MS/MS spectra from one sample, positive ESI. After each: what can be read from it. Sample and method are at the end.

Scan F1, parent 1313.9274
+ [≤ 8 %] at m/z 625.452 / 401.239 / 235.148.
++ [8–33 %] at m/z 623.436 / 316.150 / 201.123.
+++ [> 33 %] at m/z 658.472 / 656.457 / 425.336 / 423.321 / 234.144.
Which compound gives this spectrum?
Tentative composition C66H123N10O16+. The selected precursor is its M+2 isotope peak. (p = 0.57). Observed at 12.7 min.

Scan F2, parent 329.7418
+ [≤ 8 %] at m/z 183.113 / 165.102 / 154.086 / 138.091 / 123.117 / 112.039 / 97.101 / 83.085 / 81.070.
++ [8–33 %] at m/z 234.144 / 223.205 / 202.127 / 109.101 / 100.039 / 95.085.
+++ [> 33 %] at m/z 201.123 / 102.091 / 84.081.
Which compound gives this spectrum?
Small ions: 123.117 C9H15+, 112.039 C5H6NO2+, 109.101 C8H13+, 100.039 C4H6NO2+, 97.101 C7H13+, 95.085 C7H11+, 84.081 C5H10N+, 83.085 C6H11+, 81.070 C6H9+. Commonly read as 84.081 (lysine or pipecolate immonium), though other structures fit. Observed at 12.8 min.

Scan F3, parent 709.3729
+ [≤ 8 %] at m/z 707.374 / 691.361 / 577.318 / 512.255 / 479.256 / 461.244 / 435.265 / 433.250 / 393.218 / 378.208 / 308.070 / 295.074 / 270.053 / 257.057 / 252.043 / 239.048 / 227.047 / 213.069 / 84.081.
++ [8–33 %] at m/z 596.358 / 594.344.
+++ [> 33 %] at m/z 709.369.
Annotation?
Mass differences fit H2O to 691.361. Small ions: 84.081 C5H10N+. Commonly read as 84.081 (lysine or pipecolate immonium), though other structures fit. Observed at 12.9 min.

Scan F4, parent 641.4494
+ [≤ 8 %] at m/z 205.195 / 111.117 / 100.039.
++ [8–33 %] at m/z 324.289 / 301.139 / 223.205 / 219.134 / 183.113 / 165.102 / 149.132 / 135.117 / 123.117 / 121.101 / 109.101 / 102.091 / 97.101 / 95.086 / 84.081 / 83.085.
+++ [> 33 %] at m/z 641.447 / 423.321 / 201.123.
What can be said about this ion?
Likely formula C33H60N4O8 ([M+H]+, ion C33H61N4O8+). (p = 0.71). Observed at 13.1 min.
Peak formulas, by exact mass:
  83.085: C6H11+
  84.081: C5H10N+
  95.086: C7H11+
  97.101: C7H13+
  100.039: C4H6NO2+
  102.091: C5H12NO+
  109.101: C8H13+
  111.117: C8H15+
  121.101: C9H13+
  123.117: C9H15+
  135.117: C10H15+
  149.132: C11H17+
  183.113: C9H15N2O2+
  205.195: C15H25+
  219.134: C9H19N2O4+
  223.205: C15H27O+
  301.139: C13H21N2O6+
  324.289: C20H38NO2+
  423.321: C24H43N2O4+
  641.447: precursor
Candidates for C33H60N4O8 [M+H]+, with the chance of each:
  12% CC(C)CCCCCCCCCC=CC(=O)N(O)CCCCCNC(=O)CCC(=O)N(O)CCCCCNC(=O)CCC(=O)O (in silico)
  88% none of these

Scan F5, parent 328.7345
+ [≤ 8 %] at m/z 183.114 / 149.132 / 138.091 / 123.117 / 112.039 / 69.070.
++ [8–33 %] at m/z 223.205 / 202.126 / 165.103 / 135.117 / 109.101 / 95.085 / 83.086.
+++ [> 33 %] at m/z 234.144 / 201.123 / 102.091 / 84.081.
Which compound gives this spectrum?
Small ions: 123.117 C9H15+, 112.039 C5H6NO2+, 109.101 C8H13+, 95.085 C7H11+, 84.081 C5H10N+, 83.086 C6H11+, 69.070 C5H9+. Commonly read as 84.081 (lysine or pipecolate immonium), though other structures fit. Observed at 13.2 min.

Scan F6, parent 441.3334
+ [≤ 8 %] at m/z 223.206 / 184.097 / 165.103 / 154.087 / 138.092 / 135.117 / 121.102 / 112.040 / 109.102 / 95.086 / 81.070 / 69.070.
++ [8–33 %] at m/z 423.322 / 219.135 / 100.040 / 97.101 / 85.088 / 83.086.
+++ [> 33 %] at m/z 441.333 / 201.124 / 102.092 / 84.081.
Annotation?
Tentative composition C24H45N2O5+. The call may need more than this one scan. (p = 0.65). Observed at 13.5 min.
Peak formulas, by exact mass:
  69.070: C5H9+
  81.070: C6H9+
  83.086: C6H11+
  84.081: C5H10N+
  95.086: C7H11+
  97.101: C7H13+
  100.040: C4H6NO2+
  102.092: C5H12NO+
  109.102: C8H13+
  112.040: C5H6NO2+
  121.102: C9H13+
  135.117: C10H15+
  138.092: C8H12NO+
  154.087: C8H12NO2+
  184.097: C9H14NO3+
  219.135: C9H19N2O4+
  223.206: C15H27O+
  423.322: C24H43N2O4+ (loss of H2O)
  441.333: precursor

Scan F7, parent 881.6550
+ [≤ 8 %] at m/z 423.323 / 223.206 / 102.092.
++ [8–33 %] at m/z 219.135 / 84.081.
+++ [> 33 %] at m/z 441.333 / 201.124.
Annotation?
Possibly a dimer of the ion at 441.333. Small ions: 102.092 C5H12NO+, 84.081 C5H10N+. Commonly read as 84.081 (lysine or pipecolate immonium), though other structures fit. Observed at 13.5 min.

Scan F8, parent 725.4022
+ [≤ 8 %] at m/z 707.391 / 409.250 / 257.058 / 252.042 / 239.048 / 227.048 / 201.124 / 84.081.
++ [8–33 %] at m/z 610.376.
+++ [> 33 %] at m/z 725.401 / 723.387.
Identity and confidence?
Mass differences fit H2O to 707.391. Small ions: 84.081 C5H10N+. Observed at 13.5 min.

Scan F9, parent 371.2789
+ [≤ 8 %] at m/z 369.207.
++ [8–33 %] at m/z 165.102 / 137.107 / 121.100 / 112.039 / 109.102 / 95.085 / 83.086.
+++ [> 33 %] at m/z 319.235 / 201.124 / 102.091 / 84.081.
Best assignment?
Small ions: 137.107 C8H13N2+, 121.100 C9H13+, 112.039 C5H6NO2+, 109.102 C8H13+, 95.085 C7H11+, 84.081 C5H10N+, 83.086 C6H11+. Commonly read as 84.081 (lysine or pipecolate immonium), though other structures fit. Observed at 13.8 min.

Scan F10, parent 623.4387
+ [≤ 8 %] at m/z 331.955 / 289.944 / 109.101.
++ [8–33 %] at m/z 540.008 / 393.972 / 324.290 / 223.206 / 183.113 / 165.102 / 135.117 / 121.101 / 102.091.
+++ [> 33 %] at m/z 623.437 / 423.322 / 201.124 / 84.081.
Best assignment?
Small ions: 135.117 C10H15+, 121.101 C9H13+, 109.101 C8H13+, 84.081 C5H10N+. Commonly read as 84.081 (lysine or pipecolate immonium), though other structures fit. Observed at 14.2 min.

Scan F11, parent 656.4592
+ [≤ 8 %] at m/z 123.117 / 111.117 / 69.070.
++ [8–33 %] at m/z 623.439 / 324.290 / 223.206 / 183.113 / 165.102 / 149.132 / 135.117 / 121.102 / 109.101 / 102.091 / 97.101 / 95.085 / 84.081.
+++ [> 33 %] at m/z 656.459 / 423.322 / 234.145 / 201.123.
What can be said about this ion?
Likely formula C33H61N5O8 ([M+H]+, ion C33H62N5O8+). (p = 0.78). Observed at 14.3 min.
Peak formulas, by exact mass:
  69.070: C5H9+
  84.081: C5H10N+
  95.085: C7H11+
  97.101: C7H13+
  102.091: C5H12NO+
  109.101: C8H13+
  111.117: C8H15+
  121.102: C9H13+
  123.117: C9H15+
  135.117: C10H15+
  149.132: C11H17+
  183.113: C9H15N2O2+
  223.206: C15H27O+
  234.145: C9H20N3O4+
  324.290: C20H38NO2+
  423.322: C24H43N2O4+
  656.459: precursor
Candidates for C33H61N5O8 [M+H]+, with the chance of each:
  44% CC(C)CCCCCCCCCC=CC(=O)N(O)CCCCCNC(=O)CCC(=O)N(O)CCCCCNC(=O)CCC(=O)NO
  56% none of these

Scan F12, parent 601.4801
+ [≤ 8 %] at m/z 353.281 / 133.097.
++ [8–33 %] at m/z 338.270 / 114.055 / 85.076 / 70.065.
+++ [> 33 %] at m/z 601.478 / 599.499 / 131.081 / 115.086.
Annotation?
Small ions: 133.097 C5H13N2O2+, 131.081 C5H11N2O2+, 115.086 C5H11N2O+, 114.055 C5H8NO2+, 85.076 C4H9N2+, 70.065 C4H8N+. Commonly read as 70.065 (proline immonium), though other structures fit. Observed at 16.5 min.

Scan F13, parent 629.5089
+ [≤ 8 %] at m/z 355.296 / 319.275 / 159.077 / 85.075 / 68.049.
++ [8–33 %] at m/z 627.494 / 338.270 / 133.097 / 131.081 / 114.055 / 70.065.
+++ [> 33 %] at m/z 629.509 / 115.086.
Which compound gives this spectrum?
Tentative composition C35H69N2O7+. (p = 0.51). Observed at 16.6 min.
Peak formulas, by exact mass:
  68.049: C4H6N+
  70.065: C4H8N+
  85.075: C4H9N2+
  114.055: C5H8NO2+
  115.086: C5H11N2O+
  131.081: C5H11N2O2+
  133.097: C5H13N2O2+
  159.077: C6H11N2O3+
  319.275: C20H35N2O+
  338.270: C20H36NO3+
  355.296: C20H39N2O3+
  629.509: precursor

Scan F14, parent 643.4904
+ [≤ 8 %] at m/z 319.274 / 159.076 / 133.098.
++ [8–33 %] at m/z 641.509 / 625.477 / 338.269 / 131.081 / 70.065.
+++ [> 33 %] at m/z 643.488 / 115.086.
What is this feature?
Mass differences fit H2O to 625.477. Tentative formulas, best first: C35H67N2O8+, score 0.66. Top candidate: [M+H]+ of C35H66N2O8. If C35H67N2O8+: fragment formulas: 625.477 C35H65N2O7+, 338.269 C20H36NO3+, 319.274 C20H35N2O+, 159.076 C6H11N2O3+, 133.098 C5H13N2O2+, 131.081 C5H11N2O2+, 115.086 C5H11N2O+, 70.065 C4H8N+. Observed at 16.8 min.

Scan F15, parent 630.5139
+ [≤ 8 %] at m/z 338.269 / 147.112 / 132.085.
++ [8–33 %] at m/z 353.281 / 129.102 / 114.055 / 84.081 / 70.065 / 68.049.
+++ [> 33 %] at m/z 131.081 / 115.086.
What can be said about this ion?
Small ions: 147.112 C6H15N2O2+, 131.081 C5H11N2O2+, 115.086 C5H11N2O+, 114.055 C5H8NO2+, 84.081 C5H10N+, 70.065 C4H8N+, 68.049 C4H6N+. Commonly read as 84.081 (lysine or pipecolate immonium), though other structures fit. Observed at 16.9 min.

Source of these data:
Organism: Tenacibaculum
Instrument: impact II
Preparation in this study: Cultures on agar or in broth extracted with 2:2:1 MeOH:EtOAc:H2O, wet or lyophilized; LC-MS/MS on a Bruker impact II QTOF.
Medium: agar
Strain: Cn-5-1
Extract: Lyophilized
Study: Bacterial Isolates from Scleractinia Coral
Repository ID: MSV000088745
